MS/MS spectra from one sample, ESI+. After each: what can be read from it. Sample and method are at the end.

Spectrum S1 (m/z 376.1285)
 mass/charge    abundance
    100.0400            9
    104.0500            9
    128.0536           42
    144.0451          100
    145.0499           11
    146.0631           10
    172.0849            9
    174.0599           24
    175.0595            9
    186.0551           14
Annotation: Likely Cc1onc(-c2ccccc2)c1C(=O)NCC1NC(C(=O)O)C(C)(C)S1 (C18H21N3O4S, [M+H]+). Eluted at 229 s.
Possible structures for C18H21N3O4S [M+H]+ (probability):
- Cc1onc(-c2ccccc2)c1C(=O)NCC1NC(C(=O)O)C(C)(C)S1 74%
- none of these 26%
Annotated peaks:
- m/z 100.0400 C4H6NO2+
- m/z 104.0500 C7H6N+
- m/z 128.0536 C6H10NS+
- m/z 144.0451 C9H6NO+
- m/z 146.0631 C6H12NOS+
- m/z 172.0849 C10H10N3+
- m/z 174.0599 C7H12NO2S+ (*CC1NC(C(=O)O)C(C)(C)S1)

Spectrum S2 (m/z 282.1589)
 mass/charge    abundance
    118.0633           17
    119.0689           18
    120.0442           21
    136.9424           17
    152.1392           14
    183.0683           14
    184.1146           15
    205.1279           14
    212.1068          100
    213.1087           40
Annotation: [M+H]+ of C17H19N3O; best candidate, uncertain: Phentolamine, Cc1ccc(N(CC2=NCCN2)c2cccc(O)c2)cc1. Much of the strong signal is not assigned to this ion. Eluted at 216 s.

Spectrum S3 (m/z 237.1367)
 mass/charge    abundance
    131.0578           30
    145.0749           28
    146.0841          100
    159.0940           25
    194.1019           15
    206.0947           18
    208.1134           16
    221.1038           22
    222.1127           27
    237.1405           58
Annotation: Ion C16H17N2+, likely [M+H]+ of C16H16N2; structure open. This scan alone may not settle the call. Eluted at 213 s.
Annotated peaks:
- m/z 145.0749 C9H9N2+ (C7H8 lost)
- m/z 206.0947 C15H12N+ (CH5N lost)
- m/z 208.1134 C15H14N+ (CH3N lost)
- m/z 237.1405 precursor

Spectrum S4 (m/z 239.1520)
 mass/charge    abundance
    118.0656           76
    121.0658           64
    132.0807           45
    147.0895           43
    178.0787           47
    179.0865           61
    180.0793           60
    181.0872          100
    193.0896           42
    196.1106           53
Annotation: Ion formula probably C16H19N2+. Likely class: Tetrahydroisoquinolines. Eluted at 200 s.
Annotated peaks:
- m/z 118.0656 C8H8N+
- m/z 132.0807 C9H10N+
- m/z 147.0895 C9H11N2+ (C7H8 lost)
- m/z 179.0865 C14H11+ (C2H8N2 lost)
- m/z 180.0793 C13H10N+ (C3H9N lost)
- m/z 196.1106 C14H14N+ (C2H5N lost)

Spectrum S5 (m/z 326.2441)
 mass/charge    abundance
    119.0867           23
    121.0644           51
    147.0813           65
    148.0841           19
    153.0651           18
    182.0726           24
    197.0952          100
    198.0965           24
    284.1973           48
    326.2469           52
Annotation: [M+H]+ of C22H31NO; best candidate, uncertain: tolterodine, Cc1ccc(O)c(C(CCN(C(C)C)C(C)C)c2ccccc2)c1. Eluted at 214 s.
Possible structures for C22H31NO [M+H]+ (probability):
- tolterodine, Cc1ccc(O)c(C(CCN(C(C)C)C(C)C)c2ccccc2)c1 58%
- 2-[3-[di(propan-2-yl)amino]-1-phenylpropyl]-5-methylphenol, Cc1ccc(C(CCN(C(C)C)C(C)C)c2ccccc2)c(O)c1 9%
- none of these 33%
Annotated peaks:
- m/z 119.0867 C9H11+
- m/z 121.0644 C8H9O+
- m/z 147.0813 C10H11O+
- m/z 197.0952 C14H13O+
- m/z 284.1973 C19H26NO+ (C3H6 lost)
- m/z 326.2469 precursor

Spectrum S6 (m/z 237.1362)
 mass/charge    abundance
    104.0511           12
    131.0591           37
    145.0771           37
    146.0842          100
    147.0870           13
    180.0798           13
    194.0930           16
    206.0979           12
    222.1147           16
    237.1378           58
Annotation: Ion C16H17N2+, likely [M+H]+ of C16H16N2; structure open. Eluted at 217 s.
Annotated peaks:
- m/z 131.0591 C8H7N2+
- m/z 145.0771 C9H9N2+ (C7H8 lost)
- m/z 180.0798 C13H10N+ (C3H7N lost)
- m/z 206.0979 C15H12N+ (CH5N lost)
- m/z 237.1378 precursor

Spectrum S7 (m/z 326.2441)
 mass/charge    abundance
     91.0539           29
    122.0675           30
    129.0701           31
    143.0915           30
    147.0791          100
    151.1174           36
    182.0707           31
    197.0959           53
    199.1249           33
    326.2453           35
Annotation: Tentatively tolterodine, Cc1ccc(O)c(C(CCN(C(C)C)C(C)C)c2ccccc2)c1 or a related isomer (C22H31NO, [M+H]+). Much of the strong signal is not assigned to this ion. Eluted at 194 s.

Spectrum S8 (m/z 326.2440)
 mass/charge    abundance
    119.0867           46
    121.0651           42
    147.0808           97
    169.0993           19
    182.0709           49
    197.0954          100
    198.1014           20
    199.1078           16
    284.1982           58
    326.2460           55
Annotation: [M+H]+ of C22H31NO; best candidate, uncertain: tolterodine, Cc1ccc(O)c(C(CCN(C(C)C)C(C)C)c2ccccc2)c1. Eluted at 217 s.
Possible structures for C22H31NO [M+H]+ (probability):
- tolterodine, Cc1ccc(O)c(C(CCN(C(C)C)C(C)C)c2ccccc2)c1 58%
- 2-[3-[di(propan-2-yl)amino]-1-phenylpropyl]-5-methylphenol, Cc1ccc(C(CCN(C(C)C)C(C)C)c2ccccc2)c(O)c1 8%
- none of these 34%
Annotated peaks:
- m/z 119.0867 C9H11+
- m/z 121.0651 C8H9O+
- m/z 147.0808 C10H11O+
- m/z 169.0993 C13H13+
- m/z 197.0954 C14H13O+
- m/z 284.1982 C19H26NO+ (C3H6 lost)
- m/z 326.2460 precursor

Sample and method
Instrument: maXis
Dose: 10 µM
Run type: standard
Extract: methanol
Study: NIH Pharmacologically Active Library
